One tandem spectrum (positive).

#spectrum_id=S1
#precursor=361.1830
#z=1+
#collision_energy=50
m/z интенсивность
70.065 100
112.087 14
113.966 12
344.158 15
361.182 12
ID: Ion C13H25N6O6+, likely [M+H]+ of C13H24N6O6; structure open. A better scan would help confirm this. Estimated probability 0.92. RT = 15.1 min.
Fragment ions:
- m/z 70.065 C4H8N+
- m/z 112.087 C5H10N3+
- m/z 361.182 C13H25N6O6+ precursor

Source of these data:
Organism or sample type: Escherichia coli
Instrument: Thermo Orbitrap Exploris 240
This injection: material: culture supernatant; treatment: untreated growth control; time: 4 h; strain: clinical isolate
Data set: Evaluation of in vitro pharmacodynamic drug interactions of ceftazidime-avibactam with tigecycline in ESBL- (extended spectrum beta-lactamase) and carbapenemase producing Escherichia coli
